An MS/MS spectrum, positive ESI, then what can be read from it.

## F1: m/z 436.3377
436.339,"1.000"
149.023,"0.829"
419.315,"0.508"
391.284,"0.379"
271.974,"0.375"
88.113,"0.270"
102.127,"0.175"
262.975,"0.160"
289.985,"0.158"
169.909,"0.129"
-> Ion formula probably C26H46NO4+. Class: Benzene and substituted derivatives. Estimated probability 0.84. RT = 14.0 min.
Ranked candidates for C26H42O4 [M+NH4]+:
- 0.28 Diisononyl phthalate, CC(C)CCCCCCOC(=O)c1ccccc1C(=O)OCCCCCCC(C)C
- 0.06 Dinonyl phthalate, CCCCCCCCCOC(=O)c1ccccc1C(=O)OCCCCCCCCC
- 0.05 Octyl decyl phthalate, CCCCCCCCCCOC(=O)c1ccccc1C(=O)OCCCCCCCC
- 0.03 2-(15-methylheptadecoxycarbonyl)benzoic acid, CCC(C)CCCCCCCCCCCCCCOC(=O)c1ccccc1C(=O)O
- 0.58 none of these
Annotated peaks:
- m/z 436.339 precursor
- m/z 419.315 C26H43O4+ (loss of NH3)
- m/z 391.284 C24H39O4+ (loss of C2H7N)
- m/z 149.023 C8H5O3+
- m/z 102.127 C6H16N+
- m/z 88.113 C5H14N+

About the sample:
Species: Homo sapiens
Clinical group: Coats disease
Dataset: Metabolomics Workbench ST000669 - GNPS - Characterization of Retinal Exudates in Coats Disease - lipid profile
Tags: Metabolomics Workbench, ST000669, MS analysis
